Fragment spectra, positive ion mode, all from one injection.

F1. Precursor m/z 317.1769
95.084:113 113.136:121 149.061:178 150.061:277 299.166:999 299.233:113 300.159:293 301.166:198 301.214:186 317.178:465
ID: Best ion formula, uncertain: C19H25O4+. A better scan would help confirm this. Retention 4.8 min.

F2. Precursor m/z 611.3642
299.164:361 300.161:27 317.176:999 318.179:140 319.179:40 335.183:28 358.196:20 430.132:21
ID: Best ion formula, uncertain: C28H60NaO8S2+. (p = 0.67). Retention 4.8 min.

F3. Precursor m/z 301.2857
238.158:24 240.233:999[C15H30NO+ (loss of C2H7NO)] 241.235:135 270.252:29
ID: Likely formula C17H36N2O2 ([M+H]+, ion C17H37N2O2+). A better scan would help confirm this. (p = 0.90). Retention 4.8 min.
Chance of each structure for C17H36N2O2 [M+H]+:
- lauramidopropyl dimethylamine oxide, CCCCCCCCCCCC(=O)NCCC[N+](C)(C)[O-], p=0.45
- none of these, p=0.55

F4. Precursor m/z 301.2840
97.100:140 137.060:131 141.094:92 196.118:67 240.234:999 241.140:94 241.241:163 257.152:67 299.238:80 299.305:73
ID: Tentative formulas, best first: C17H37N2O2+, score 0.30. Retention 4.9 min.

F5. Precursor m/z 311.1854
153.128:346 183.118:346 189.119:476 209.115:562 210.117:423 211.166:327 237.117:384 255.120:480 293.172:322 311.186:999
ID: Best ion formula, uncertain: C17H27O5+. This ion alone may not settle the call. Some main peaks are unassigned, so the spectrum may be mixed. Retention 4.9 min.

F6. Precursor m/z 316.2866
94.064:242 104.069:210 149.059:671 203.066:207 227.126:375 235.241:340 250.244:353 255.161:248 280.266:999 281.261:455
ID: Composition C18H38NO3+; not identified further. A better scan would help confirm this. Some main peaks are unassigned, so the spectrum may be mixed. Retention 4.9 min.

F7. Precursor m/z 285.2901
163.152:50 173.062:29 201.058:126 202.057:67 205.195:33 223.217:34[C14H27N2+ (loss of C3H10O)] 240.233:449[C15H30NO+ (loss of C2H7N)] 241.235:165 254.092:36 285.290:999[C17H37N2O+ precursor]
ID: Best ion formula, uncertain: C17H37N2O+. (p = 0.53). Retention 4.9 min.
Chance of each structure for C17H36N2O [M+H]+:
- N-[2-(dimethylamino)ethyl]tridecanamide, CCCCCCCCCCCCC(=O)NCCN(C)C, p=0.28
- N-[3-(Dimethylamino)propyl]dodecanamide, CCCCCCCCCCCC(=O)NCCCN(C)C, p=0.07
- none of these, p=0.65

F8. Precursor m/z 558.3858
89.060:22 133.086:67[C6H13O3+ (*CCOCCOCCO)] 171.138:999[C10H19O2+ (*CCOC(=O)CCCCCCC)] 172.139:104 303.212:29 541.355:206[C26H53O11+ (loss of NH3)] 542.370:82 543.360:36 558.384:468[C26H56NO11+ precursor]
ID: Likely CCCCCCCC(=O)OCCOCCOCCOCCOCCOCCOCCOCCOCCO (C26H52O11, [M+NH4]+). Likely class: Fatty Acyls. (p = 0.72). Retention 5.0 min.
Chance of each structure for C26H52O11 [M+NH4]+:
- CCCCCCCC(=O)OCCOCCOCCOCCOCCOCCOCCOCCOCCO, p=0.72
- CCCCC(CC)C(=O)OCCOCCOCCOCCOCCOCCOCCOCCOCCO, p=0.05
- none of these, p=0.23

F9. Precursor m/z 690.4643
133.069:41 133.084:53 162.134:53 171.139:999[C10H19O2+] 172.143:86 177.111:51[C8H17O4+] 227.128:62[C12H19O4+] 435.216:40 465.201:44 690.464:545[C32H68NO14+ precursor]
ID: Best ion formula, uncertain: C32H68NO14+. This ion alone may not settle the call. (p = 0.89). Retention 5.1 min.

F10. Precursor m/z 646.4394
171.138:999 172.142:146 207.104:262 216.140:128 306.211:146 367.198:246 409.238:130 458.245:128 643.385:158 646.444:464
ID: Best ion formula, uncertain: C30H64NO13+. This ion alone may not settle the call. Retention 5.1 min.

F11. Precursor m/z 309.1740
99.117:90[C7H15+] 109.100:69[C8H13+] 113.132:129[C8H17+] 123.118:109[C9H15+] 149.140:65 165.168:136 183.174:999[C12H23O+] 211.134:69[C12H19O3+ (loss of C2H10O2S)] 251.243:79 291.202:91
ID: Likely formula C14H28O5S ([M+H]+, ion C14H29O5S+). A better scan would help confirm this. (p = 0.75). Retention 5.1 min.
Chance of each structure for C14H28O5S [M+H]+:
- 2-dodecanoyloxyethanesulfonic acid, CCCCCCCCCCCC(=O)OCCS(=O)(=O)O, p=0.26
- 2-hydroxyethylsulfonyl dodecanoate, CCCCCCCCCCCC(=O)OS(=O)(=O)CCO, p=0.03
- none of these, p=0.71

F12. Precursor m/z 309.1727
97.101:304[C7H13+] 98.985:277 99.079:179[C6H11O+] 111.113:160 137.096:190[C9H13O+] 140.081:182 141.094:212 165.165:201[C12H21+] 183.175:999[C12H23O+] 231.157:187[C12H23O4+ (loss of C2H6OS)]
ID: [M+H]+ of C14H28O5S; a weak lead is 2-dodecanoyloxyethanesulfonic acid, CCCCCCCCCCCC(=O)OCCS(=O)(=O)O or something close to it. (p = 0.60). Retention 5.1 min.
Chance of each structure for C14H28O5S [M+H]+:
- 2-dodecanoyloxyethanesulfonic acid, CCCCCCCCCCCC(=O)OCCS(=O)(=O)O, p=0.60
- none of these, p=0.40

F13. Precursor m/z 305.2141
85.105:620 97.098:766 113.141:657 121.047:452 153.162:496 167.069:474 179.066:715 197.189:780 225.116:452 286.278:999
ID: Best ion formula, uncertain: C16H33O3S+. A better scan would help confirm this. Retention 5.1 min.

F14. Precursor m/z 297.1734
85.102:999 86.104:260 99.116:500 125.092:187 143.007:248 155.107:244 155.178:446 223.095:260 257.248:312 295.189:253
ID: By mass alone: 155.178 C11H23+, 99.116 C7H15+, 85.102 C6H13+. Retention 5.1 min.

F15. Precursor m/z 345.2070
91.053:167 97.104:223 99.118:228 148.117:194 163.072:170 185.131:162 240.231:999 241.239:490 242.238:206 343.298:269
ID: Best ion formula, uncertain: C21H29O4+. A better scan would help confirm this. Some main peaks are unassigned, so the spectrum may be mixed. Retention 5.2 min.

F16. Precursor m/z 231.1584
97.100:156[C7H13+] 99.044:113[C5H7O2+] 112.117:112 125.093:219 135.077:184 155.104:99 203.127:999[C10H19O4+ (loss of C2H4)] 204.133:98 217.150:330 231.157:433[C12H23O4+ precursor]
ID: Likely formula C12H22O4 ([M+H]+, ion C12H23O4+). Likely class: Fatty Acyls. (p = 0.83). Retention 5.3 min.
Chance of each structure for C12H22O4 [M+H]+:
- 9-O-ethyl 1-O-methyl nonanedioate, CCOC(=O)CCCCCCCC(=O)OC, p=0.46
- ethyl 8-acetyloxyoctanoate, CCOC(=O)CCCCCCCOC(C)=O, p=0.12
- ethyl 5-acetyloxyoctanoate, CCCC(CCCC(=O)OCC)OC(C)=O, p=0.10
- none of these, p=0.32

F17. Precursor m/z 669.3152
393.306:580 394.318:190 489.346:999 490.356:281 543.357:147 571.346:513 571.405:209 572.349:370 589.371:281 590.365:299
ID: Unknown. Retention 5.3 min.

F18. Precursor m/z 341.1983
85.101:26 89.059:75[C4H9O2+] 107.070:999[C4H11O3+] 108.072:50 163.071:24 187.027:151[C4H11O6S+] 240.231:57 261.243:225[C15H33O3+ (loss of SO3)] 323.270:24
ID: [M+H]+ of C15H32O6S; a weak lead is 2-(2-undecoxyethoxy)ethyl hydrogen sulfate, CCCCCCCCCCCOCCOCCOS(=O)(=O)O or something close to it. Likely class: Organic sulfuric acids and derivatives. (p = 0.58). Retention 5.3 min.
Chance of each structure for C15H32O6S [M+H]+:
- 2-(2-undecoxyethoxy)ethyl hydrogen sulfate, CCCCCCCCCCCOCCOCCOS(=O)(=O)O, p=0.58
- none of these, p=0.42

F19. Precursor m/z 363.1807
85.099:31 193.087:29 207.105:21 235.140:45 283.225:999[C15H32NaO3+ (loss of SO3)] 284.229:185 361.270:21 363.183:104[C15H32NaO6S+ precursor]
ID: Likely formula C15H32O6S ([M+Na]+, ion C15H32NaO6S+). (p = 0.83). Retention 5.3 min.
Chance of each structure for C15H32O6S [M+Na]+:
- 2-(2-undecoxyethoxy)ethyl hydrogen sulfate, CCCCCCCCCCCOCCOCCOS(=O)(=O)O, p=0.25
- (3-dodecoxy-2-hydroxypropyl) hydrogen sulfate, CCCCCCCCCCCCOCC(O)COS(=O)(=O)O, p=0.12
- (2-dodecoxy-3-hydroxypropyl) hydrogen sulfate, CCCCCCCCCCCCOC(CO)COS(=O)(=O)O, p=0.04
- 2,3-dihydroxypentadecyl hydrogen sulfate, CCCCCCCCCCCCC(O)C(O)COS(=O)(=O)O, p=0.03
- none of these, p=0.56

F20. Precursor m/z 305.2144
85.102:325[C6H13+] 97.101:985[C7H13+] 98.104:308 111.116:999[C8H15+] 112.114:219 125.130:342 151.095:523 207.105:455[C9H19O3S+ (loss of C7H14)] 208.111:226 303.153:229
ID: Best ion formula, uncertain: C16H33O3S+. A better scan would help confirm this. (p = 0.77). Retention 5.3 min.

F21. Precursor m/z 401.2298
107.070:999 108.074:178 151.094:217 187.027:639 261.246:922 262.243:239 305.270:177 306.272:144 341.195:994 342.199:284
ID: By mass alone: 107.070 C4H11O3+. Retention 5.3 min.

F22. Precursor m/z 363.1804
139.153:49 153.168:47 179.075:43[C7H15O3S+] 207.101:83 235.132:43 249.150:113[C12H25O3S+] 283.226:999[C15H32NaO3+ (loss of SO3)] 284.228:274 305.216:60 363.181:75
ID: Likely formula C15H32O6S ([M+Na]+, ion C15H32NaO6S+). A better scan would help confirm this. (p = 0.80). Retention 5.4 min.
Chance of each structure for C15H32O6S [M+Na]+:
- 2-(2-undecoxyethoxy)ethyl hydrogen sulfate, CCCCCCCCCCCOCCOCCOS(=O)(=O)O, p=0.18
- (3-dodecoxy-2-hydroxypropyl) hydrogen sulfate, CCCCCCCCCCCCOCC(O)COS(=O)(=O)O, p=0.09
- (2-dodecoxy-3-hydroxypropyl) hydrogen sulfate, CCCCCCCCCCCCOC(CO)COS(=O)(=O)O, p=0.03
- none of these, p=0.70

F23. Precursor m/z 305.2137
89.056:218 97.100:999[C7H13+] 111.115:740 151.095:201 165.057:403[C6H13O3S+] 167.107:226[C10H15O2+] 179.073:237[C7H15O3S+] 180.076:286 193.084:229 207.106:452[C9H19O3S+ (loss of C7H14)]
ID: Best ion formula, uncertain: C16H33O3S+. A better scan would help confirm this. (p = 0.77). Retention 5.4 min.

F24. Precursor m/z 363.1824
85.101:240[C6H13+] 99.114:149 111.114:107 179.073:192[C7H15O3S+] 193.087:265 207.100:120 283.225:999[C15H32NaO3+ (loss of SO3)] 284.228:289 285.242:202 305.219:151
ID: Likely formula C15H32O6S ([M+Na]+, ion C15H32NaO6S+). A better scan would help confirm this. (p = 0.74). Retention 5.4 min.
Chance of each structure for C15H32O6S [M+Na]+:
- 2-(2-undecoxyethoxy)ethyl hydrogen sulfate, CCCCCCCCCCCOCCOCCOS(=O)(=O)O, p=0.18
- (3-dodecoxy-2-hydroxypropyl) hydrogen sulfate, CCCCCCCCCCCCOCC(O)COS(=O)(=O)O, p=0.09
- (2-dodecoxy-3-hydroxypropyl) hydrogen sulfate, CCCCCCCCCCCCOC(CO)COS(=O)(=O)O, p=0.03
- none of these, p=0.70

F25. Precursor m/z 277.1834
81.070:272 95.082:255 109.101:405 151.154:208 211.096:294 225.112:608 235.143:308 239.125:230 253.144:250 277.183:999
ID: Best ion formula, uncertain: C14H29O3S+. A better scan would help confirm this. Some main peaks are unassigned, so the spectrum may be mixed. Retention 5.4 min.

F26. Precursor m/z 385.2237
89.058:28 133.084:37 151.096:316[C6H15O4+] 152.102:50 231.052:41[C6H15O7S+] 243.235:21 282.276:66 283.284:32 305.269:999[C17H37O4+ (loss of SO3)] 306.270:102
ID: [M+H]+ of C17H36O7S; a weak lead is 2-[2-(2-undecoxyethoxy)ethoxy]ethyl hydrogen sulfate, CCCCCCCCCCCOCCOCCOCCOS(=O)(=O)O or something close to it. Likely class: Organic sulfuric acids and derivatives. (p = 0.62). Retention 5.5 min.
Chance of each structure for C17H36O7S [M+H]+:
- 2-[2-(2-undecoxyethoxy)ethoxy]ethyl hydrogen sulfate, CCCCCCCCCCCOCCOCCOCCOS(=O)(=O)O, p=0.62
- none of these, p=0.38

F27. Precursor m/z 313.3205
112.073:29 149.058:24 169.058:36 199.070:54 227.071:29 268.262:673[C17H34NO+ (loss of C2H7N)] 269.263:71 293.209:46 297.200:31 313.319:999[C19H41N2O+ precursor]
ID: [M+H]+ of C19H40N2O; a weak lead is N-[3-(dimethylamino)propyl]tetradecanamide, CCCCCCCCCCCCCC(=O)NCCCN(C)C or something close to it. Likely class: Fatty Acyls. (p = 0.65). Retention 5.5 min.
Chance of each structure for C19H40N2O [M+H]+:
- N-[3-(dimethylamino)propyl]tetradecanamide, CCCCCCCCCCCCCC(=O)NCCCN(C)C, p=0.65
- N-[3-(dimethylamino)propyl]-2-hexyloctanamide, CCCCCCC(CCCCCC)C(=O)NCCCN(C)C, p=0.03
- none of these, p=0.32

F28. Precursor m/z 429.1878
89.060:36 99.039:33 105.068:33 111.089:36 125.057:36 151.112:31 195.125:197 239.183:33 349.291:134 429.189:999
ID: Best ion formula, uncertain: C22H30NaO7+. A better scan would help confirm this. Retention 5.5 min.

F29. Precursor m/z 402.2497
151.102:211 227.116:77 283.226:80 305.270:999[C17H37O4+ (loss of H3NO3S)] 306.267:214 321.148:77 322.296:205 323.292:76 347.231:88 402.247:88[C17H40NO7S+ precursor]
ID: Likely formula C17H36O7S ([M+NH4]+, ion C17H40NO7S+). Likely class: Organic sulfuric acids and derivatives. This ion alone may not settle the call. (p = 0.84). Retention 5.5 min.

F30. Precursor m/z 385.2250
89.059:55[C4H9O2+] 133.086:78[C6H13O3+] 151.096:293[C6H15O4+] 152.098:24 243.231:45[C15H31O2+] 282.281:220 283.286:25 305.270:999[C17H37O4+ (loss of SO3)] 306.271:176
ID: [M+H]+ of C17H36O7S; a weak lead is 2-[2-(2-undecoxyethoxy)ethoxy]ethyl hydrogen sulfate, CCCCCCCCCCCOCCOCCOCCOS(=O)(=O)O or something close to it. Likely class: Organic sulfuric acids and derivatives. (p = 0.62). Retention 5.5 min.
Chance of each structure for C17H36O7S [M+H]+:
- 2-[2-(2-undecoxyethoxy)ethoxy]ethyl hydrogen sulfate, CCCCCCCCCCCOCCOCCOCCOS(=O)(=O)O, p=0.62
- none of these, p=0.38

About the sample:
Source: Homo sapiens
MS platform: maXis
Preparation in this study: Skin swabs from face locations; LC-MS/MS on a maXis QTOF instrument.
Material: facial skin swab
Treatment: Colgate facial cleanser
Time: day 14, 24 hours after use
Project: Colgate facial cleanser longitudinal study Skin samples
Keywords: Facial cleanser, skin, temporal
